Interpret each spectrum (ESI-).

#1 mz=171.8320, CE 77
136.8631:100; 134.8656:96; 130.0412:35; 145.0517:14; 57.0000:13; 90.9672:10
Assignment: Reads as inorganic or metal-containing ion. A better scan would help confirm this. Estimated probability 0.78. Retention 19.1 min.

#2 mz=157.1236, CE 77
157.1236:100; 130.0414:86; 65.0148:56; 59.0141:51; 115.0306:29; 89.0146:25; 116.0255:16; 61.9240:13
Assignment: C9H17O2-; most likely C9H18O2 as [M-H]-. No structure assigned. Much of the strong signal is not assigned to this ion. The spectrum may be mixed. Retention 19.2 min.

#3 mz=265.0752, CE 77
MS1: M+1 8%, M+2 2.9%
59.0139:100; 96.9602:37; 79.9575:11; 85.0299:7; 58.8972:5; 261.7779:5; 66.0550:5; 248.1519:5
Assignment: Best ion formula, uncertain: C10H17O6S-. A better scan would help confirm this. Estimated probability 0.87. Retention 19.2 min.
Peak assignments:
- 59.0139 C2H3O2-
- 85.0299 C4H5O2-
- 96.9602 HO4S-

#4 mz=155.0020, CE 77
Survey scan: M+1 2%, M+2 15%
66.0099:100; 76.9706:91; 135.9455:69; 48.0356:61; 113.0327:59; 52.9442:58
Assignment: Best ion formula, uncertain: C3H7O5S-. A better scan would help confirm this. Retention 19.2 min.

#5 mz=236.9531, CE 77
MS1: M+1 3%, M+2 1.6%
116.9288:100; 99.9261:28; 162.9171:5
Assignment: Reads as metal adduct ion. Estimated probability 0.53. Retention 19.2 min.

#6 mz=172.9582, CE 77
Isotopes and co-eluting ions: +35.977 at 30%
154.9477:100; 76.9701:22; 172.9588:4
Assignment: Best ion formula, uncertain: C2H5O5S2-. A better scan would help confirm this. Estimated probability 0.84. Retention 19.2 min.
Peak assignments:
- 76.9701 CHO2S-
- 154.9477 C2H3O4S2-
- 172.9588 C2H5O5S2- precursor

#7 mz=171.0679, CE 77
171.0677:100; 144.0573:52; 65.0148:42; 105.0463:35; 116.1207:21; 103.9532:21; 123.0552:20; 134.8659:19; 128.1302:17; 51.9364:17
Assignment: C9H7N4-; most likely C9H8N4 as [M-H]-. No structure assigned. Estimated probability 0.71. The spectrum may be mixed. Retention 19.2 min.
Peak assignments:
- 65.0148 C3HN2-
- 105.0463 C6H5N2-
- 144.0573 C8H6N3-
- 171.0677 C9H7N4- precursor

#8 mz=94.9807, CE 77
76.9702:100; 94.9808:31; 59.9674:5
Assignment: Composition CH3O3S-; not identified further. A better scan would help confirm this. Estimated probability 0.95. Retention 19.2 min.
Chance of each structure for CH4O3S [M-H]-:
- C=S(=O)(O)O (0.14)
- Methanesulfonic acid, CS(=O)(=O)O (0.06)
- hydroxymethanesulfinic acid, O=S(O)CO (0.04)
- not listed (0.76)
Peak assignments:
- 76.9702 CHO2S-
- 94.9808 CH3O3S- precursor

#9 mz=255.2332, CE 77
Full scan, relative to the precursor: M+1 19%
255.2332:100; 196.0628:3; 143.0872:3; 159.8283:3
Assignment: Best ion formula, uncertain: C16H31O2-. Retention 19.2 min.

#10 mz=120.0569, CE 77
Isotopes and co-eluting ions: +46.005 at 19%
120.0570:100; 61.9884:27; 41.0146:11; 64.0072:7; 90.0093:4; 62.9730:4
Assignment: Composition C6H6N3-; not identified further. Retention 19.2 min.

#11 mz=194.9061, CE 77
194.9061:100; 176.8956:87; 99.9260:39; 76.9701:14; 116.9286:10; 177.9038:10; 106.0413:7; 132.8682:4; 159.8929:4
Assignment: Reads as inorganic or metal-containing ion. Estimated probability 0.80. Retention 19.2 min.

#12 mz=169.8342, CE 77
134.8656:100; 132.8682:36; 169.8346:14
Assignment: Reads as inorganic or metal-containing ion. A better scan would help confirm this. Estimated probability 0.78. Retention 19.2 min.

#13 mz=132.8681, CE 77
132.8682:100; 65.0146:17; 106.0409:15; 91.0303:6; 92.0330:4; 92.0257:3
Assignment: Formula: undetermined. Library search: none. The spectrum may be mixed. Retention 19.2 min.

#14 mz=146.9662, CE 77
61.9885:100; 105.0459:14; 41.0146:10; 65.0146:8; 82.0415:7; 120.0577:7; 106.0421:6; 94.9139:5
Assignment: Formula: undetermined. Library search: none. The spectrum may be mixed. Retention 19.2 min.

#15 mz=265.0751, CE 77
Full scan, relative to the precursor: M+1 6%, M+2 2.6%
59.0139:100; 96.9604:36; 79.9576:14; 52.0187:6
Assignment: Best ion formula, uncertain: C10H17O6S-. A better scan would help confirm this. Estimated probability 0.87. Retention 19.2 min.
Peak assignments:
- 59.0139 C2H3O2-
- 96.9604 HO4S-

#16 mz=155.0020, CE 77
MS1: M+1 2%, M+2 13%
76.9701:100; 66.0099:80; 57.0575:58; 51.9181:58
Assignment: Best ion formula, uncertain: C3H7O5S-. Retention 19.2 min.

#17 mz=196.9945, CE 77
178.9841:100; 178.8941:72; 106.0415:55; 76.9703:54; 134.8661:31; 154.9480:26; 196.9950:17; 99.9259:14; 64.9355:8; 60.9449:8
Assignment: Reads as inorganic or metal-containing ion. Estimated probability 0.80. The spectrum may be mixed. Retention 19.2 min.

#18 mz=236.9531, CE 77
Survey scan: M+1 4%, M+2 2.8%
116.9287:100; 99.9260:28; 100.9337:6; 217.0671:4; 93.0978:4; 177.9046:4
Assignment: Reads as inorganic or metal-containing ion. A better scan would help confirm this. Estimated probability 0.78. Retention 19.2 min.

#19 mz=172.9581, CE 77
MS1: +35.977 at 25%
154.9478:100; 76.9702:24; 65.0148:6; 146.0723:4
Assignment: Best ion formula, uncertain: C2H5O5S2-. A better scan would help confirm this. Estimated probability 0.84. Retention 19.2 min.
Peak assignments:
- 76.9702 CHO2S-
- 154.9478 C2H3O4S2-

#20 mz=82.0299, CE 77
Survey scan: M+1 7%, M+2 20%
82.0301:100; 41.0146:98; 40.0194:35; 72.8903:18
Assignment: Best ion formula, uncertain: C4H4NO-. A better scan would help confirm this. Retention 19.2 min.

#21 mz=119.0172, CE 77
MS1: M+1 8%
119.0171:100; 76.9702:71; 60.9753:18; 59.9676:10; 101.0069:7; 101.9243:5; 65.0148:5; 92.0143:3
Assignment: Best ion formula, uncertain: C4H7O2S-. Class: Sulfonyls. Estimated probability 0.51. Retention 19.2 min.
Peak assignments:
- 60.9753 CHOS-
- 76.9702 CHO2S-
- 101.0069 C4H5OS-
- 119.0171 C4H7O2S- precursor

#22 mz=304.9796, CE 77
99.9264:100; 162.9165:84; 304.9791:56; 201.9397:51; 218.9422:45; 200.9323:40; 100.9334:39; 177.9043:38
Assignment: Reads as inorganic or metal-containing ion. Estimated probability 0.80. Retention 19.2 min.

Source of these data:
Sample origin: Escherichia coli
Acquired on: Thermo Orbitrap Exploris 240
Preparation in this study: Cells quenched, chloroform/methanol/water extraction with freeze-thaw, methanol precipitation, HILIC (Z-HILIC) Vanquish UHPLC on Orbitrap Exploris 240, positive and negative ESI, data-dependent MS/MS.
Dose: 4x MIC
Material: bacterial cell pellet
Strain: clinical isolate
Time: 0 h
Data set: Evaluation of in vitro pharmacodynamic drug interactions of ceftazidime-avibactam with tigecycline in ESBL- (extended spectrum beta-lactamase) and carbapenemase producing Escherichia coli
